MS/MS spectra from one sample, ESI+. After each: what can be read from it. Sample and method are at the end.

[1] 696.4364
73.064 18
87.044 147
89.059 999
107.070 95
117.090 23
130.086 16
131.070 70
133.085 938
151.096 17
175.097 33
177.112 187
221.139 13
Likely HO-PEG15-OH, OCCOCCOCCOCCOCCOCCOCCOCCOCCOCCOCCOCCOCCOCCOCCO (C30H62O16, [M+NH4]+). Class: Organooxygen compounds. Elutes at 266 s.
Peaks: 87.044 C4H7O2+; 89.059 C4H9O2+ from *CCOCCO; 107.070 C4H11O3+ from *OCCOCCO; 131.070 C6H11O3+; 133.085 C6H13O3+ from *CCOCCOCCO; 177.112 C8H17O4+ from *CCOCCOCCOCCO
Chance of each structure for C30H62O16 [M+NH4]+: HO-PEG15-OH, OCCOCCOCCOCCOCCOCCOCCOCCOCCOCCOCCOCCOCCOCCOCCO: 89%; none of these: 11%

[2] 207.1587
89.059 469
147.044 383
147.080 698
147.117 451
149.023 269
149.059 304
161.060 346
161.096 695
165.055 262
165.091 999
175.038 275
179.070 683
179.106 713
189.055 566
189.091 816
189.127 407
Likely formula C10H22O4 ([M+H]+, ion C10H23O4+). Elutes at 285 s.

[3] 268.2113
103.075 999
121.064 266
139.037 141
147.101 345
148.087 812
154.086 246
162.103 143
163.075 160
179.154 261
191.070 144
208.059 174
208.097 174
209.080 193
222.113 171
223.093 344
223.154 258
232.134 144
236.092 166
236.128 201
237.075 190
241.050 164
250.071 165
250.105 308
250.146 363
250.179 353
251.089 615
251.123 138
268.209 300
Best ion formula, uncertain: C12H30NO5+. Elutes at 206 s.

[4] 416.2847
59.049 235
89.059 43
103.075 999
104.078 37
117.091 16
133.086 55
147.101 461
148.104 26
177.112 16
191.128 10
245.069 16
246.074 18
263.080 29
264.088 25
Likely COCCOCCOCCOCCOCCOCCOCCOCCOC (C18H38O9, [M+NH4]+). Class: Organooxygen compounds. Elutes at 271 s.
Peaks: 59.049 C3H7O+; 89.059 C4H9O2+ from *COCCOC; 103.075 C5H11O2+ from *CCOCCOC; 133.086 C6H13O3+ from *COCCOCCOC; 147.101 C7H15O3+ from *CCOCCOCCOC
Chance of each structure for C18H38O9 [M+NH4]+: COCCOCCOCCOCCOCCOCCOCCOCCOC: 78%; none of these: 22%

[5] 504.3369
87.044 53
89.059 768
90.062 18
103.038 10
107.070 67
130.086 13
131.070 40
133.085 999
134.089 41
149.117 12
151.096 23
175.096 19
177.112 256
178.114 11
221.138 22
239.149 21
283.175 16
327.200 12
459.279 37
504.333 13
Tentatively CCOCCOCCOCCOCCOCCOCCOCCOCCOCCOCCO (C22H46O11, [M+NH4]+). Elutes at 220 s.
Peaks: 87.044 C4H7O2+; 89.059 C4H9O2+; 107.070 C4H11O3+; 133.085 C6H13O3+; 177.112 C8H17O4+; 504.333 C22H50NO11+ precursor
Chance of each structure for C22H46O11 [M+NH4]+: CCOCCOCCOCCOCCOCCOCCOCCOCCOCCOCCO: 64%; OCCOCCOCCOCCOCCCCOCCOCCOCCOCCOCCO: 3%; none of these: 33%

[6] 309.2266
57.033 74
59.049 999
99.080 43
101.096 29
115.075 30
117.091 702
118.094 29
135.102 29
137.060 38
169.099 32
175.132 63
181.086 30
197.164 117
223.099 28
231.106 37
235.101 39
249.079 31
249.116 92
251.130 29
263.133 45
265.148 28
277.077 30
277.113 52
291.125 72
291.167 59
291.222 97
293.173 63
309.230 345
Likely formula C15H32O6 ([M+H]+, ion C15H33O6+). This scan alone may not settle the call. Elutes at 297 s.
Peaks: 57.033 C3H5O+; 59.049 C3H7O+; 99.080 C6H11O+; 117.091 C6H13O2+; 175.132 C9H19O3+
Chance of each structure for C15H32O6 [M+H]+: PPG (5), CC(O)COC(C)COC(C)COC(C)COC(C)CO: 30%; CC(O)COC(C)COCC(C)OCC(C)OCC(C)O: 19%; 2-[2-(2-hydroxypropoxy)propoxy]-7-methyloctane-1,5,7-triol, CC(O)COC(C)COC(CO)CCC(O)CC(C)(C)O: 3%; none of these: 48%

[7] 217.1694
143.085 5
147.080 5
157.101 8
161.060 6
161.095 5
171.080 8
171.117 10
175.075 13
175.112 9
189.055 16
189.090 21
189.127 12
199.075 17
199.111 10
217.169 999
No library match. Formula: undetermined. Fragments with one fitting formula: 171.117 C13H15+, 157.101 C12H13+, 143.085 C11H11+. Elutes at 303 s.

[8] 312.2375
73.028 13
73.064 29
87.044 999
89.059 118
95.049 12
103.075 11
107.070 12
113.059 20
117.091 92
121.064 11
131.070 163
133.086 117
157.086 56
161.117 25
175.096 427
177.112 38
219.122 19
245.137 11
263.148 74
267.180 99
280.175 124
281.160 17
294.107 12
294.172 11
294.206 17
Likely formula C14H30O6 ([M+NH4]+, ion C14H34NO6+). Elutes at 216 s.
Peaks: 87.044 C4H7O2+; 89.059 C4H9O2+; 117.091 C6H13O2+; 131.070 C6H11O3+; 133.086 C6H13O3+; 157.086 C8H13O3+; 267.180 C12H27O6+

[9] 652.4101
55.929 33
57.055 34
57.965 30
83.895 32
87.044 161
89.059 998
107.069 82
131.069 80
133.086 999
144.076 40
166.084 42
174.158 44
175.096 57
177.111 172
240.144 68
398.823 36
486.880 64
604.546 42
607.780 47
Likely HO-PEG14-OH, OCCOCCOCCOCCOCCOCCOCCOCCOCCOCCOCCOCCOCCOCCO (C28H58O15, [M+NH4]+). Class: Organooxygen compounds. Elutes at 259 s.
Peaks: 87.044 C4H7O2+; 89.059 C4H9O2+ from *CCOCCO; 107.069 C4H11O3+ from *OCCOCCO; 131.069 C6H11O3+; 133.086 C6H13O3+ from *CCOCCOCCO; 175.096 C8H15O4+; 177.111 C8H17O4+ from *CCOCCOCCOCCO; 240.144 C9H22NO6+
Chance of each structure for C28H58O15 [M+NH4]+: HO-PEG14-OH, OCCOCCOCCOCCOCCOCCOCCOCCOCCOCCOCCOCCOCCOCCO: 84%; none of these: 16%

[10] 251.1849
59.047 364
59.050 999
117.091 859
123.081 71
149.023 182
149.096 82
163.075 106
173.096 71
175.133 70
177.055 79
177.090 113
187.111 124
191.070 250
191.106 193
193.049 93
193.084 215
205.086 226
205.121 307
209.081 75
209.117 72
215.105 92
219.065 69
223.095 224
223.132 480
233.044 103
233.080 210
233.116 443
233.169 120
Likely formula C12H26O5 ([M+H]+, ion C12H27O5+). Elutes at 249 s.

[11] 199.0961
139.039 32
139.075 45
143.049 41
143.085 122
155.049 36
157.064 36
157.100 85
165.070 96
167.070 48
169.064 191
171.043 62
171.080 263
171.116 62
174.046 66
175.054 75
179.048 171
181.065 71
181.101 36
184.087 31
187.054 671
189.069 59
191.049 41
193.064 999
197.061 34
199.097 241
Ion formula C10H15O4+; adduct and structure open. This scan alone may not settle the call. Elutes at 326 s.

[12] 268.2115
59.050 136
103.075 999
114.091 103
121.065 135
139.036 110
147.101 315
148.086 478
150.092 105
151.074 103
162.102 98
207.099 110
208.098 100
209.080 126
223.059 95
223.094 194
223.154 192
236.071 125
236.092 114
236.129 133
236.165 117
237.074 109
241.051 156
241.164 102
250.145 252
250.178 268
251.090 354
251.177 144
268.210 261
Best ion formula, uncertain: C12H30NO5+. Elutes at 207 s.

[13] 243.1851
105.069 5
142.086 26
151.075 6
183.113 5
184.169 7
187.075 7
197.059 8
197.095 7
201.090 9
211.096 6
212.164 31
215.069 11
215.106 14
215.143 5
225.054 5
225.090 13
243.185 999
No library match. Formula: undetermined. Fragments with one fitting formula: 105.069 C8H9+. Elutes at 327 s.

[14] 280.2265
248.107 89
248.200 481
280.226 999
Likely formula C17H29NO2 ([M+H]+, ion C17H30NO2+). This scan alone may not settle the call. Elutes at 324 s.
Peaks: 248.200 C16H26NO+; 280.226 C17H30NO2+ precursor

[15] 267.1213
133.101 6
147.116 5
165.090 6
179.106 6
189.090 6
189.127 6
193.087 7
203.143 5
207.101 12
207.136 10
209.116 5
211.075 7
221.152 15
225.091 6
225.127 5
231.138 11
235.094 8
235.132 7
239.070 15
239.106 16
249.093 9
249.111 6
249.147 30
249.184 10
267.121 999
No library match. Formula: undetermined. Mass differences fit H2O to 249.111, CH4O to 235.094, C2H4O2 to 207.101. Fragments with one fitting formula: 147.116 C11H15+, 133.101 C10H13+. Elutes at 375 s.

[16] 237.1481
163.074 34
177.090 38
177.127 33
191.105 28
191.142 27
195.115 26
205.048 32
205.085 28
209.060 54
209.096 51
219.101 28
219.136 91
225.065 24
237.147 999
Best ion formula, uncertain: C14H21O3+. Elutes at 366 s.

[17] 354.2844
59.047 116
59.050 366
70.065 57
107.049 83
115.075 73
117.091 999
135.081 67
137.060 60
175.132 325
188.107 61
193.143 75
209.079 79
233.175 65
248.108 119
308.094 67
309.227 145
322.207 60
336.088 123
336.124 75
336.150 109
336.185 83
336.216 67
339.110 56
Likely formula C17H36O6 ([M+NH4]+, ion C17H40NO6+). This scan alone may not settle the call. Elutes at 298 s.
Peaks: 59.050 C3H7O+; 107.049 C7H7O+; 115.075 C6H11O2+; 117.091 C6H13O2+; 135.081 C9H11O+; 137.060 C8H9O2+; 175.132 C9H19O3+; 193.143 C9H21O4+
Chance of each structure for C17H36O6 [M+NH4]+: CCOCC(C)OCC(C)OCC(C)OCC(C)OCC(C)O: 15%; CCOC(C)COC(C)COC(C)COC(C)COC(C)CO: 11%; none of these: 74%

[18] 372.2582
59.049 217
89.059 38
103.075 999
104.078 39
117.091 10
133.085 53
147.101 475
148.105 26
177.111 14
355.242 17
Likely COCCOCCOCCOCCOCCOCCOCCOC (C16H34O8, [M+NH4]+). Elutes at 260 s.
Peaks: 59.049 C3H7O+; 103.075 C5H11O2+ from *CCOCCOC; 133.085 C6H13O3+ from *COCCOCCOC; 147.101 C7H15O3+ from *CCOCCOCCOC
Chance of each structure for C16H34O8 [M+NH4]+: COCCOCCOCCOCCOCCOCCOCCOC: 79%; none of these: 21%

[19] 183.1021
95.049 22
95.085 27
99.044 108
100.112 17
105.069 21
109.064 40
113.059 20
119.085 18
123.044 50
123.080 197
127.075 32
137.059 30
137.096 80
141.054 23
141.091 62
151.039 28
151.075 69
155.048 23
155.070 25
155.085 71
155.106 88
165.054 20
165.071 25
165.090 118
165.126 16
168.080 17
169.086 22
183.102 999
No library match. Formula: undetermined. Mass differences fit H2O to 165.090, CO to 155.106, CH2O2 to 137.096, C2H4O2 to 123.080. Fragments with one fitting formula: 169.086 C9H13O3+, 155.106 C9H15O2+, 155.085 C12H11+, 155.070 C8H11O3+, 141.091 C8H13O2+, 141.054 C7H9O3+, 137.096 C9H13O+, 127.075 C7H11O2+, 123.080 C8H11O+, 123.044 C7H7O2+, 119.085 C9H11+, 113.059 C6H9O2+, 109.064 C7H9O+, 105.069 C8H9+, 99.044 C5H7O2+, 95.085 C7H11+, 95.049 C6H7O+. Elutes at 298 s.

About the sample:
Source given for the study: environmental samples
Instrument: LTQ Orbitrap Elite
Material: sea spray aerosol on filter
Dataset: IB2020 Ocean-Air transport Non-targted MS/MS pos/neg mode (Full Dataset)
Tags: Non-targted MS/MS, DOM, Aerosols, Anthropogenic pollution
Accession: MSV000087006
